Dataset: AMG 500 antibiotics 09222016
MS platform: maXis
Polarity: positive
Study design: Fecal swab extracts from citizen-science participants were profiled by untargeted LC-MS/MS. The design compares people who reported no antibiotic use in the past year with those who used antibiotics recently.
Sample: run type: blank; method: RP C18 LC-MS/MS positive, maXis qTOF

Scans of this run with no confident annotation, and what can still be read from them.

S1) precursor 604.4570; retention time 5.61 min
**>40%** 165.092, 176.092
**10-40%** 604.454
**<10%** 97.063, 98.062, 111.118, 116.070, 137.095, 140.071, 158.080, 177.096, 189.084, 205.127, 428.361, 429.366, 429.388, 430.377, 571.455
No formula scored well. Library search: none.

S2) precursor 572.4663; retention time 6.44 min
**>40%** 144.102 [C7H14NO2+]
**10-40%** 165.091 [C10H13O2+], 572.467 [C36H62NO4+ (precursor)]
**<10%** 108.081, 126.091 [C7H12NO+], 145.106, 146.106, 166.095, 175.078, 203.110, 428.370
C36H62NO4+; most likely C36H61NO4 as [M+H]+. No structure assigned. Likely class: Prenol lipids.
Possible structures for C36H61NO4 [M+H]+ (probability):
Cc1c(C)c2c(c(C)c1O)CC(OC(=O)C1CCN(C)CC1)C(C)(CCCC(C)CCCC(C)CCCC(C)C)O2 (in silico): 19%
something else: 81%

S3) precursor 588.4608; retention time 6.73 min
**>40%** 160.097 [C7H14NO3+]
**10-40%** 161.101, 165.092 [C10H13O2+]
**<10%** 124.076, 125.060 [C7H9O2+], 142.087 [C7H12NO2+], 166.094, 428.371, 588.460 [C36H62NO5+ (precursor)]
Ion formula probably C36H62NO5+.

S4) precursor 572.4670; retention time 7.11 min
**>40%** 144.102 [C7H14NO2+]
**10-40%** 145.101 [C11H13+], 165.091 [C10H13O2+]
**<10%** 81.072, 91.052, 109.076, 119.085, 126.091 [C7H12NO+], 137.097, 161.065, 164.011, 166.095, 171.080, 179.108, 183.120, 281.241, 569.319, 572.468 [C36H62NO4+ (precursor)]
Ion formula probably C36H62NO4+. Likely class: Prenol lipids.

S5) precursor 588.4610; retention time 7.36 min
**>40%** 160.097 [C7H14NO3+]
**10-40%** 142.087 [C7H12NO2+], 165.091 [C10H13O2+]
**<10%** 124.075 [C7H10NO+], 125.060, 137.098, 160.067, 161.100, 162.104, 166.094, 588.463 [C36H62NO5+ (precursor)]
Ion formula probably C36H62NO5+.

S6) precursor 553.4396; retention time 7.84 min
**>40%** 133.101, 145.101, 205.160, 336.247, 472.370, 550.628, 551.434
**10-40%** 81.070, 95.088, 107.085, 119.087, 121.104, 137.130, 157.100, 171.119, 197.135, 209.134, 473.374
No formula scored well. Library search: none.

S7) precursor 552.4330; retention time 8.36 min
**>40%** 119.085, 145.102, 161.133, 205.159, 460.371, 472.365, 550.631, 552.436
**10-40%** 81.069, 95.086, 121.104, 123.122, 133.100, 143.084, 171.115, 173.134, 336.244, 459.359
No formula scored well. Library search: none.

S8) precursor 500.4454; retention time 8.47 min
**>40%** 165.092 [C10H13O2+]
**10-40%** 166.093, 430.384, 500.443 [C33H58NO2+ (precursor)]
**<10%** 85.107, 87.045 [C4H7O2+], 136.089, 137.095, 151.080, 171.117, 176.144, 187.145, 205.124, 428.382, 497.277, 497.459, 498.424, 498.492
Ion formula probably C33H58NO2+. This scan alone may not settle the call.

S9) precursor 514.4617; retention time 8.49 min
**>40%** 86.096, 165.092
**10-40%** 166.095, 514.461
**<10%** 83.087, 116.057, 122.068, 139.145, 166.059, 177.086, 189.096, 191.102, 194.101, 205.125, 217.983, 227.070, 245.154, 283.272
Ranked ion formulas (unconfirmed): C34H60NO2+ (40% of fragment height). The first would be C34H59NO2 as [M+H]+. If C34H60NO2+: fragment formulas: 165.092 C10H13O2+, 86.096 C5H12N+. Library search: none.

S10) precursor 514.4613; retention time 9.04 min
**>40%** 86.096 [C5H12N+], 165.091 [C10H13O2+], 514.462 [C34H60NO2+ (precursor)]
**<10%** 81.069, 87.099, 123.115, 166.094, 167.100, 177.090, 205.124, 249.165, 327.204, 428.369, 429.369, 430.373, 469.331, 499.516, 511.490
[M+H]+ of C34H59NO2; a weak lead is Cc1c(C)c2c(c(CN3CCCCC3)c1O)CCC(C)(CCCC(C)CCCC(C)CCCC(C)C)O2 or something close to it.
Possible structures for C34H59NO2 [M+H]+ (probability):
Cc1c(C)c2c(c(CN3CCCCC3)c1O)CCC(C)(CCCC(C)CCCC(C)CCCC(C)C)O2: 27%
Cc1c(C)c2c(c(CNC3CCCC3)c1O)CCC(C)(CCCC(C)CCCC(C)CCCC(C)C)O2: 16%
Cc1c(C)c2c(c(C)c1O)CCC(C)(CCCC(C)CCCC(C)CCCC(C)CN1CCCCC1)O2 (in silico): 4%
something else: 53%

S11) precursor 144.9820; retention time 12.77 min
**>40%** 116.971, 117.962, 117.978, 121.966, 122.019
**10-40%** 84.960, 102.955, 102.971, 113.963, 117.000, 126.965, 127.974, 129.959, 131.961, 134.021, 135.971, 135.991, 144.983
Reads as inorganic or metal-containing ion. This scan alone may not settle the call.
